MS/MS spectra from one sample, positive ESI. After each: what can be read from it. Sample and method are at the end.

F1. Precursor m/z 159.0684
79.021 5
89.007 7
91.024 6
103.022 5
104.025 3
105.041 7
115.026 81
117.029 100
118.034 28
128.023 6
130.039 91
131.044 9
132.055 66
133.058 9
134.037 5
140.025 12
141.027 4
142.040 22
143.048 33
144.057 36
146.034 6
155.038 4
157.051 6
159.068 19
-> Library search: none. No formula scored well. Mass differences fit NH3 to 142.040. Retention time: 1.8 min.

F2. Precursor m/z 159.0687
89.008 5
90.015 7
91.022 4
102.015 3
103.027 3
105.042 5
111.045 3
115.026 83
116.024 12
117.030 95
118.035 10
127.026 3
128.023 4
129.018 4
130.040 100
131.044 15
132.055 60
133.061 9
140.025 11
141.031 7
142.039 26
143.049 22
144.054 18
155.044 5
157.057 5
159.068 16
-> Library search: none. No formula scored well. Retention time: 1.8 min.

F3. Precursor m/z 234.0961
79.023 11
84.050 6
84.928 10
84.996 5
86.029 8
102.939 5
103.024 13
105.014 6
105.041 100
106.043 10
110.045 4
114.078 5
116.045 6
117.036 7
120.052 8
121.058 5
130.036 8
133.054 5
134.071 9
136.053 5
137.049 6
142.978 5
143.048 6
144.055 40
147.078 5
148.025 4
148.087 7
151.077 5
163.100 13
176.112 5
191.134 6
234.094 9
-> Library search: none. No formula scored well. By mass alone: 134.071 C7H8N3+. Retention time: 2.1 min.

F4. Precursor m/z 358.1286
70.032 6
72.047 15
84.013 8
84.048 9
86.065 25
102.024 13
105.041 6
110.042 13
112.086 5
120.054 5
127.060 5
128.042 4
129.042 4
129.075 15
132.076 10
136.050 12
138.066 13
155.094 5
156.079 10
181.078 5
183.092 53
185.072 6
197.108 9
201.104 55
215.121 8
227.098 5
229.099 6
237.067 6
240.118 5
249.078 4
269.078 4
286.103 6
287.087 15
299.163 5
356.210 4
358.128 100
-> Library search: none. No formula scored well. By mass alone: 138.066 C6H8N3O+, 112.086 C5H10N3+. Retention time: 2.3 min.

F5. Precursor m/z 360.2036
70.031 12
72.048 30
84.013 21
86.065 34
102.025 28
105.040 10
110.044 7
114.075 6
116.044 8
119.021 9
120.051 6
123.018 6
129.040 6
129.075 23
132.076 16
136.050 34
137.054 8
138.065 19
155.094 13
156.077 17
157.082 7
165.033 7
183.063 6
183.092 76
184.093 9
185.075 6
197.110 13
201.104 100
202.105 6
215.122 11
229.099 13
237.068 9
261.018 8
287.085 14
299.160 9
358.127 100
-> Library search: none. No formula scored well. By mass alone: 138.065 C6H8N3O+, 123.018 C5H3N2O2+. Retention time: 2.3 min.

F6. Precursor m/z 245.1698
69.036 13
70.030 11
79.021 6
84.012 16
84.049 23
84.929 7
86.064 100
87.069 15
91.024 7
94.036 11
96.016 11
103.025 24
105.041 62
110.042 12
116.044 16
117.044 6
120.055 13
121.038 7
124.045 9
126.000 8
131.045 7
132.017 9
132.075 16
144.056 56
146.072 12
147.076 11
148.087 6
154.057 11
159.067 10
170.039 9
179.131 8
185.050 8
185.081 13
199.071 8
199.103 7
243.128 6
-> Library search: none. No formula scored well. Retention time: 2.4 min.

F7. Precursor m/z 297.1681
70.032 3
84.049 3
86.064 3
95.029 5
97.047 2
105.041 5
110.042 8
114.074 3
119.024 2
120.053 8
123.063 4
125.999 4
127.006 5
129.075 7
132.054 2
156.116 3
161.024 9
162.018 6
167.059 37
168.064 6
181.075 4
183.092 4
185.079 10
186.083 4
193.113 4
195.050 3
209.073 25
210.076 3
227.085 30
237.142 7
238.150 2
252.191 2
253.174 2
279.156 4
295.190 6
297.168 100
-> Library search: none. No formula scored well. Mass differences fit H2O to 279.156. Retention time: 2.6 min.

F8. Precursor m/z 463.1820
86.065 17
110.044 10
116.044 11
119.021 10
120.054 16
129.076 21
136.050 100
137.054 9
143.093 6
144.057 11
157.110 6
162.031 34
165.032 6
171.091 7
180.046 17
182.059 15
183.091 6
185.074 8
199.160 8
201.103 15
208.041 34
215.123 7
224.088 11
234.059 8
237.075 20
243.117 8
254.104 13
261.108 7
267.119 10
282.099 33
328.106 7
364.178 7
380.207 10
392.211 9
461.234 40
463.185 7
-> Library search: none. No formula scored well. By mass alone: 171.091 C11H11N2+. Retention time: 2.7 min.

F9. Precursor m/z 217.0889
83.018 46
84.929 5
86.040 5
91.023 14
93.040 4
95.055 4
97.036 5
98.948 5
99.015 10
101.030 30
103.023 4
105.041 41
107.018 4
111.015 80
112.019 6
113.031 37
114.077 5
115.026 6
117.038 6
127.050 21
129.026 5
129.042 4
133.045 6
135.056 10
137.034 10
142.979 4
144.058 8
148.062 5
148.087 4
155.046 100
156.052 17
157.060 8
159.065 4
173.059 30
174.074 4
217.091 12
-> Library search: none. No formula scored well. Retention time: 2.8 min.

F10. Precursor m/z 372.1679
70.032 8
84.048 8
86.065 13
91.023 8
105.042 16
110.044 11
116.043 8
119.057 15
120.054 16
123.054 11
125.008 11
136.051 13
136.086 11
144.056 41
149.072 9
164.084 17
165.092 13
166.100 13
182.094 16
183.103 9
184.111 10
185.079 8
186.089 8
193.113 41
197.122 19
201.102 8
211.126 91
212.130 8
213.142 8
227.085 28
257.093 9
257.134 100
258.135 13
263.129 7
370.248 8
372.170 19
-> Ion formula probably C18H22N5O4+. This scan alone may not settle the call. Retention time: 2.9 min.

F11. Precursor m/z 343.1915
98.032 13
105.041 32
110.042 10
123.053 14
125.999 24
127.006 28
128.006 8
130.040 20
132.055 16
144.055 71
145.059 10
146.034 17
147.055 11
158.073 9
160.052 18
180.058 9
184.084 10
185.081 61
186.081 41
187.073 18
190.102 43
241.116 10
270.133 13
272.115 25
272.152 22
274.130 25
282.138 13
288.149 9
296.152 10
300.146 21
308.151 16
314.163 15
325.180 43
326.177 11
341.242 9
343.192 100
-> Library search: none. No formula scored well. Mass differences fit H2O to 325.180. By mass alone: 144.055 C8H6N3+, 132.055 C7H6N3+, 130.040 C7H4N3+. Retention time: 3.0 min.

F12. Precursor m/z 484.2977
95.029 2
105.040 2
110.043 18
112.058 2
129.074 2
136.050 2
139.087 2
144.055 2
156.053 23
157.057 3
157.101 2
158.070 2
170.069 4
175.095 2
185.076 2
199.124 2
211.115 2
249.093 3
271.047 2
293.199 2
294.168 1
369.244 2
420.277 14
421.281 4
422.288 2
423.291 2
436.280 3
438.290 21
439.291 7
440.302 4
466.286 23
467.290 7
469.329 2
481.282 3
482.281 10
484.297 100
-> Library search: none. No formula scored well. Mass differences fit H2O to 466.286, CH2O2 to 438.290. By mass alone: 157.101 C12H13+, 144.055 C8H6N3+. Retention time: 3.2 min.

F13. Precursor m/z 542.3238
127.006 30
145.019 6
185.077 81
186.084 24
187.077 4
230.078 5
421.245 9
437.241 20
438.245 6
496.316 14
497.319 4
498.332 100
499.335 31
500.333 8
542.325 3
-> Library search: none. No formula scored well. Mass differences fit CO2 to 498.332, CH2O2 to 496.316. Retention time: 3.3 min.

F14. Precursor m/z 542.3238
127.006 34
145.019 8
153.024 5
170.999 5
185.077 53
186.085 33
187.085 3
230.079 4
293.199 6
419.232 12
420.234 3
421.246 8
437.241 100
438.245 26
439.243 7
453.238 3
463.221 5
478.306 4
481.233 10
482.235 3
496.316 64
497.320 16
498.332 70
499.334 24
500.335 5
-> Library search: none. No formula scored well. Mass differences fit CO2 to 498.332, CH2O2 to 496.316. Retention time: 3.4 min.

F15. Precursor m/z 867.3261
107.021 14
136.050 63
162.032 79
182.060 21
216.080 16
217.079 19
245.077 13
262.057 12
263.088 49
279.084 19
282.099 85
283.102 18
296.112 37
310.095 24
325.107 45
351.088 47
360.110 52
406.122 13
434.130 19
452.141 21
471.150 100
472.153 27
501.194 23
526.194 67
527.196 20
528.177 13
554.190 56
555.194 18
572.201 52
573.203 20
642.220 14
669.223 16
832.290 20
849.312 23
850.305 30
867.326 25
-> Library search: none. No formula scored well. Mass differences fit H2O to 849.312, H2O + NH3 to 832.290. Retention time: 3.6 min.

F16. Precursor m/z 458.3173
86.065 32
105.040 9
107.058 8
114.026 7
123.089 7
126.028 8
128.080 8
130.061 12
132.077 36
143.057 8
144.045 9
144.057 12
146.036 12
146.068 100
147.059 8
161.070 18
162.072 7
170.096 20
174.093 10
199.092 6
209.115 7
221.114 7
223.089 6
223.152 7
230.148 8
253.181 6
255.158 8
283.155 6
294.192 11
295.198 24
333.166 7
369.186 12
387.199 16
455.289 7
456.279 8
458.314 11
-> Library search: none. No formula scored well. By mass alone: 170.096 C12H12N+. Retention time: 3.8 min.

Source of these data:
Sample origin: Clitocybula atrialba
Acquired on: impact HD
This injection: material: mushroom fruiting body tissue; setting: wild collected, mushroom festival, rural; extract: methanol
Study: Mount Pisgah Mushrooms 2019 Samples
